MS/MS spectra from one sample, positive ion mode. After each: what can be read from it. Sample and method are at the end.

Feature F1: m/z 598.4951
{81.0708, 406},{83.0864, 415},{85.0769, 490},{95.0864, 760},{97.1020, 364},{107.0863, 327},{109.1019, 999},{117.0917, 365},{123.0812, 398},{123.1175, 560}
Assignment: Small ions: 123.1175 C9H15+, 123.0812 C8H11O+, 117.0917 C6H13O2+, 109.1019 C8H13+, 107.0863 C8H11+, 97.1020 C7H13+, 95.0864 C7H11+, 85.0769 C4H9N2+, 83.0864 C6H11+, 81.0708 C6H9+. tR 8.0 min.

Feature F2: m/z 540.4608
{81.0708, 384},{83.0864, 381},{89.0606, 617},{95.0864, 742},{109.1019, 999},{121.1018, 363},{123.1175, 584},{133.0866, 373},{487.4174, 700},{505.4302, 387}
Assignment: Small ions: 133.0866 C6H13O3+, 123.1175 C9H15+, 121.1018 C9H13+, 109.1019 C8H13+, 95.0864 C7H11+, 89.0606 C4H9O2+, 83.0864 C6H11+, 81.0708 C6H9+. Commonly read as 133.0866 (polyethylene glycol unit), 89.0606 (polyethylene glycol unit), though other structures fit. tR 8.0 min.

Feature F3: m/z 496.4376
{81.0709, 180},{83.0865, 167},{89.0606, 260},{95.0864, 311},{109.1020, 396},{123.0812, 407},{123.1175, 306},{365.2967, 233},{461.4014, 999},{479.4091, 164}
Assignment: Precursor loses H2O + NH3 to 461.4014. Small ions: 123.1175 C9H15+, 123.0812 C8H11O+, 109.1020 C8H13+, 95.0864 C7H11+, 89.0606 C4H9O2+, 83.0865 C6H11+, 81.0709 C6H9+. Commonly read as 89.0606 (polyethylene glycol unit), though other structures fit. tR 8.1 min.

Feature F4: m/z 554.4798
{81.0708, 339} (C6H9+),{83.0864, 354} (C6H11+),{95.0864, 709} (C7H11+),{97.1020, 319} (C7H13+),{109.1020, 999} (C8H13+),{121.1019, 312} (C9H13+),{123.0812, 412} (C8H11O+),{123.1175, 629} (C9H15+),{501.4338, 676} (C33H57O3+ (loss of 2 H2O + NH3)),{519.4449, 369} (C33H59O4+ (loss of H2O + NH3))
Assignment: Likely formula C33H60O5 ([M+NH4]+, ion C33H64NO5+). tR 8.1 min.

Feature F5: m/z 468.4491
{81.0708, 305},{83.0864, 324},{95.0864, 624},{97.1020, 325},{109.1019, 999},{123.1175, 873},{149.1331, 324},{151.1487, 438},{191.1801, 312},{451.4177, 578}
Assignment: Small ions: 151.1487 C11H19+, 149.1331 C11H17+, 123.1175 C9H15+, 109.1019 C8H13+, 97.1020 C7H13+, 95.0864 C7H11+, 83.0864 C6H11+, 81.0708 C6H9+. tR 8.1 min.

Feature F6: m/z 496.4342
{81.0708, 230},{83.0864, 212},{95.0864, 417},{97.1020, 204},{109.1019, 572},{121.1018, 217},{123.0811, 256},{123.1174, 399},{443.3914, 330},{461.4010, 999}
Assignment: Small ions: 123.1174 C9H15+, 123.0811 C8H11O+, 121.1018 C9H13+, 109.1019 C8H13+, 97.1020 C7H13+, 95.0864 C7H11+, 83.0864 C6H11+, 81.0708 C6H9+. tR 8.1 min.

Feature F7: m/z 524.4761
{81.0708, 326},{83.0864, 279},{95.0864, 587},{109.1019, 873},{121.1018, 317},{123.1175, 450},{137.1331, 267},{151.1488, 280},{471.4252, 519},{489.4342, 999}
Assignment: Small ions: 151.1488 C11H19+, 137.1331 C10H17+, 123.1175 C9H15+, 121.1018 C9H13+, 109.1019 C8H13+, 95.0864 C7H11+, 83.0864 C6H11+, 81.0708 C6H9+. tR 8.1 min.

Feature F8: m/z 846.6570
{89.0606, 187} (C4H9O2+),{101.0971, 161} (C6H13O+),{103.0398, 178} (C4H7O3+),{115.0762, 114} (C6H11O2+),{115.1125, 734} (C7H15O+),{117.0917, 540} (C6H13O2+),{123.0811, 102} (C8H11O+),{133.0869, 105} (C6H13O3+),{173.1544, 999} (C10H21O2+),{175.1336, 110} (C9H19O3+)
Assignment: Likely formula C43H88O14 ([M+NH4]+, ion C43H92NO14+). Likely class: Organooxygen compounds. tR 8.1 min.
Possible structures for C43H88O14 [M+NH4]+ (probability): CCCCOCC(C)OCC(C)OCC(C)OCC(C)OCC(C)OCC(C)OCC(C)OCC(C)OCC(C)OCC(C)OCC(C)OCC(C)OCC(C)O (in silico) 17% | CCCCOC(C)COC(C)COC(C)COC(C)COC(C)COC(C)COC(C)COC(C)COC(C)COC(C)COC(C)COC(C)COC(C)CO 9% | not listed 74%

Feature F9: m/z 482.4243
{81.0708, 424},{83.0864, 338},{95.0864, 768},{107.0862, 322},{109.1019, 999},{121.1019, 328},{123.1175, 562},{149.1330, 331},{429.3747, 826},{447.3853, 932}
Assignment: Small ions: 149.1330 C11H17+, 123.1175 C9H15+, 121.1019 C9H13+, 109.1019 C8H13+, 107.0862 C8H11+, 95.0864 C7H11+, 83.0864 C6H11+, 81.0708 C6H9+. tR 8.1 min.

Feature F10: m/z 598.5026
{81.0708, 340} (C6H9+),{83.0864, 345} (C6H11+),{89.0605, 348},{95.0864, 681} (C7H11+),{97.1020, 268} (C7H13+),{109.1019, 999} (C8H13+),{121.1019, 308} (C9H13+),{123.0811, 363} (C8H11O+),{123.1175, 591} (C9H15+),{151.1488, 261} (C11H19+)
Assignment: Ion formula probably C42H64NO+. tR 8.1 min.

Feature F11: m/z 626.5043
{81.0708, 380} (C6H9+),{85.0770, 300},{87.0450, 406} (C4H7O2+),{95.0864, 719} (C7H11+),{97.1020, 324} (C7H13+),{107.0864, 292} (C8H11+),{109.1020, 999} (C8H13+),{121.1019, 357} (C9H13+),{123.0812, 589} (C8H11O+),{123.1176, 562} (C9H15+)
Assignment: Likely formula C36H64O7 ([M+NH4]+, ion C36H68NO7+). tR 8.1 min.

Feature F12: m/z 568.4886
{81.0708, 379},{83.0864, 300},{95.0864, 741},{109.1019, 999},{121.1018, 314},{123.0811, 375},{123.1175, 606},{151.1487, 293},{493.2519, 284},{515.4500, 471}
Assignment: Small ions: 151.1487 C11H19+, 123.1175 C9H15+, 123.0811 C8H11O+, 121.1018 C9H13+, 109.1019 C8H13+, 95.0864 C7H11+, 83.0864 C6H11+, 81.0708 C6H9+. tR 8.1 min.

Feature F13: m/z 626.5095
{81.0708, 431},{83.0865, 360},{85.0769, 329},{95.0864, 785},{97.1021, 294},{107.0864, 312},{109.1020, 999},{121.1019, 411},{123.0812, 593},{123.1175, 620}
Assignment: Small ions: 123.1175 C9H15+, 123.0812 C8H11O+, 121.1019 C9H13+, 109.1020 C8H13+, 107.0864 C8H11+, 97.1021 C7H13+, 95.0864 C7H11+, 85.0769 C4H9N2+, 83.0865 C6H11+, 81.0708 C6H9+. tR 8.1 min.

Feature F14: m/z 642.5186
{81.0708, 232} (C6H9+),{83.0864, 294} (C6H11+),{89.0606, 999} (C4H9O2+),{95.0865, 474} (C7H11+),{97.1021, 229} (C7H13+),{109.1019, 563} (C8H13+),{123.0812, 254} (C8H11O+),{123.1176, 353} (C9H15+),{133.0866, 575} (C6H13O3+),{177.1133, 232} (C8H17O4+)
Assignment: Likely formula C33H68O10 ([M+NH4]+, ion C33H72NO10+). Likely class: Organooxygen compounds. A better scan would help confirm this. tR 8.2 min.
Possible structures for C33H68O10 [M+NH4]+ (probability): CCCCCCCCCCCCCCCOCCOCCOCCOCCOCCOCCOCCOCCOCCO 46% | not listed 54%

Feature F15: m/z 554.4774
{81.0708, 439} (C6H9+),{83.0865, 400} (C6H11+),{85.0769, 390},{95.0864, 758} (C7H11+),{97.1021, 343} (C7H13+),{109.1019, 999} (C8H13+),{121.1019, 357} (C9H13+),{123.0811, 447} (C8H11O+),{123.1175, 692} (C9H15+),{501.4324, 795} (C33H57O3+ (loss of 2 H2O + NH3))
Assignment: Likely formula C33H60O5 ([M+NH4]+, ion C33H64NO5+). tR 8.2 min.

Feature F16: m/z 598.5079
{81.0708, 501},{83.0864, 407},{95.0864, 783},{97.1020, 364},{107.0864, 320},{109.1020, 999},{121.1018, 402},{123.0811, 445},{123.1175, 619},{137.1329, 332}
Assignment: Tentative formulas, best first: C35H68NO6+ 0.57. The first would be C35H64O6 as [M+NH4]+. If C35H68NO6+: assigned ions: 137.1329 C10H17+, 123.1175 C9H15+, 123.0811 C8H11O+, 121.1018 C9H13+, 109.1020 C8H13+, 107.0864 C8H11+, 97.1020 C7H13+, 95.0864 C7H11+, 83.0864 C6H11+, 81.0708 C6H9+. tR 8.2 min.

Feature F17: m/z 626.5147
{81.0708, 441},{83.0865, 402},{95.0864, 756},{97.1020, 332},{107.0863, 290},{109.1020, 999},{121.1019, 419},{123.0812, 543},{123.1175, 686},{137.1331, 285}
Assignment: Tentative formulas, best first: C40H68NO4+ 0.42. Small ions: 137.1331 C10H17+, 123.1175 C9H15+, 123.0812 C8H11O+, 121.1019 C9H13+, 109.1020 C8H13+, 107.0863 C8H11+, 97.1020 C7H13+, 95.0864 C7H11+, 83.0865 C6H11+, 81.0708 C6H9+. tR 8.2 min.

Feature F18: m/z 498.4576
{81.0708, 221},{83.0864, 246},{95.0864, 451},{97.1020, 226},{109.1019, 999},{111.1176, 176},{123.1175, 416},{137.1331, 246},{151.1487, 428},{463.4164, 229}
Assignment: Small ions: 151.1487 C11H19+, 137.1331 C10H17+, 123.1175 C9H15+, 111.1176 C8H15+, 109.1019 C8H13+, 97.1020 C7H13+, 95.0864 C7H11+, 83.0864 C6H11+, 81.0708 C6H9+. tR 8.2 min.

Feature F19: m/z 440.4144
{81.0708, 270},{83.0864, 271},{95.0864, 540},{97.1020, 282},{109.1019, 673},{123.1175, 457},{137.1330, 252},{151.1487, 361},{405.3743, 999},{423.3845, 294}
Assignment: Small ions: 151.1487 C11H19+, 137.1330 C10H17+, 123.1175 C9H15+, 109.1019 C8H13+, 97.1020 C7H13+, 95.0864 C7H11+, 83.0864 C6H11+, 81.0708 C6H9+. tR 8.2 min.

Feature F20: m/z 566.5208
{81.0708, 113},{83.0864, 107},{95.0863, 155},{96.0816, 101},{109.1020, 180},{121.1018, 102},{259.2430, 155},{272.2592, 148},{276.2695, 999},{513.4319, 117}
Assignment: Small ions: 121.1018 C9H13+, 109.1020 C8H13+, 96.0816 C6H10N+, 95.0863 C7H11+, 83.0864 C6H11+, 81.0708 C6H9+. tR 8.2 min.

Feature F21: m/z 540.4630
{81.0708, 383} (C6H9+),{83.0865, 354} (C6H11+),{95.0864, 720} (C7H11+),{97.1020, 307} (C7H13+),{109.1020, 999} (C8H13+),{121.1018, 261} (C9H13+),{123.1175, 601} (C9H15+),{137.1330, 287} (C10H17+),{151.1488, 467} (C11H19+),{487.4094, 374}
Assignment: Likely formula C32H58O5 ([M+NH4]+, ion C32H62NO5+). tR 8.2 min.

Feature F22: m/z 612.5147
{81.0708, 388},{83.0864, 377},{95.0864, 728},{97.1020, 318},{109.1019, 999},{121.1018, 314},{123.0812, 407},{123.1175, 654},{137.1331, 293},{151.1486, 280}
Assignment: Small ions: 151.1486 C11H19+, 137.1331 C10H17+, 123.1175 C9H15+, 123.0812 C8H11O+, 121.1018 C9H13+, 109.1019 C8H13+, 97.1020 C7H13+, 95.0864 C7H11+, 83.0864 C6H11+, 81.0708 C6H9+. tR 8.2 min.

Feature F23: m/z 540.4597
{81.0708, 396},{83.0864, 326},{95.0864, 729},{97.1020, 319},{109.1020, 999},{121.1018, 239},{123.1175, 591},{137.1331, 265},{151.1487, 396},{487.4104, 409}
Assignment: Small ions: 151.1487 C11H19+, 137.1331 C10H17+, 123.1175 C9H15+, 121.1018 C9H13+, 109.1020 C8H13+, 97.1020 C7H13+, 95.0864 C7H11+, 83.0864 C6H11+, 81.0708 C6H9+. tR 8.2 min.

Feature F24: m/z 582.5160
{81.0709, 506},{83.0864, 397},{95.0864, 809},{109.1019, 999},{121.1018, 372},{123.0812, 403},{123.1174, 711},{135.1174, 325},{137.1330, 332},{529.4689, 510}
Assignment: Small ions: 137.1330 C10H17+, 135.1174 C10H15+, 123.1174 C9H15+, 123.0812 C8H11O+, 121.1018 C9H13+, 109.1019 C8H13+, 95.0864 C7H11+, 83.0864 C6H11+, 81.0709 C6H9+. tR 8.2 min.

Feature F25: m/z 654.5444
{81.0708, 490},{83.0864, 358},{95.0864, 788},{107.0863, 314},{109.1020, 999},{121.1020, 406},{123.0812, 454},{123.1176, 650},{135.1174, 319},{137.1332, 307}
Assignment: Tentative formulas, best first: C37H72N3O6+ 0.20. Small ions: 137.1332 C10H17+, 135.1174 C10H15+, 123.1176 C9H15+, 123.0812 C8H11O+, 121.1020 C9H13+, 109.1020 C8H13+, 107.0863 C8H11+, 95.0864 C7H11+, 83.0864 C6H11+, 81.0708 C6H9+. tR 8.2 min.

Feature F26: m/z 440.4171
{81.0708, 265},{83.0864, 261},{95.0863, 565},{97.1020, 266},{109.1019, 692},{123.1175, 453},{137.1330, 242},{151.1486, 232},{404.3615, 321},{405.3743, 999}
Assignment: Small ions: 151.1486 C11H19+, 137.1330 C10H17+, 123.1175 C9H15+, 109.1019 C8H13+, 97.1020 C7H13+, 95.0863 C7H11+, 83.0864 C6H11+, 81.0708 C6H9+. tR 8.2 min.

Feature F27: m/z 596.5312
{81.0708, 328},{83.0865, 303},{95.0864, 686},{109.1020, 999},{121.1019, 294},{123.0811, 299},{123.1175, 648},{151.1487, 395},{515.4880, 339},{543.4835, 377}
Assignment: Small ions: 151.1487 C11H19+, 123.1175 C9H15+, 123.0811 C8H11O+, 121.1019 C9H13+, 109.1020 C8H13+, 95.0864 C7H11+, 83.0865 C6H11+, 81.0708 C6H9+. tR 8.3 min.

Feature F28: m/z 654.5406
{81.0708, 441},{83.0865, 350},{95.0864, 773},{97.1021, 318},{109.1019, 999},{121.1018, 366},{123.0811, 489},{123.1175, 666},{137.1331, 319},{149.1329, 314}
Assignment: Small ions: 149.1329 C11H17+, 137.1331 C10H17+, 123.1175 C9H15+, 123.0811 C8H11O+, 121.1018 C9H13+, 109.1019 C8H13+, 97.1021 C7H13+, 95.0864 C7H11+, 83.0865 C6H11+, 81.0708 C6H9+. tR 8.3 min.

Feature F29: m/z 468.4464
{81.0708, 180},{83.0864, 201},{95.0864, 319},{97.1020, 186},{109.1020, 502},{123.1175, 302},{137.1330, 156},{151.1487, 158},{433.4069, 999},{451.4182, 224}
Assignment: Small ions: 151.1487 C11H19+, 137.1330 C10H17+, 123.1175 C9H15+, 109.1020 C8H13+, 97.1020 C7H13+, 95.0864 C7H11+, 83.0864 C6H11+, 81.0708 C6H9+. tR 8.3 min.

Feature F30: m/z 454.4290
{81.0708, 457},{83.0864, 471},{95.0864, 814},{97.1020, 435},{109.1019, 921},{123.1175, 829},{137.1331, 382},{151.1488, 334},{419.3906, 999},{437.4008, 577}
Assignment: Small ions: 151.1488 C11H19+, 137.1331 C10H17+, 123.1175 C9H15+, 109.1019 C8H13+, 97.1020 C7H13+, 95.0864 C7H11+, 83.0864 C6H11+, 81.0708 C6H9+. tR 8.3 min.

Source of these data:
Organisms in the study include: Epicoccum, Bacillus
Acquired on: Q Exactive
Preparation in this study: Crude extracts of 1 L cultures grown for 1 week; analysed on a Q Exactive mass spectrometer.
Study design: Crude extracts of fungal and bacterial strains isolated from citrus trees under high citrus greening (HLB) pressure were profiled by LC-MS. All strains inhibited Liberibacter crescens in vitro. The design has no replicated comparison groups.
This injection: time: 1 week; material: crude extract of culture
Data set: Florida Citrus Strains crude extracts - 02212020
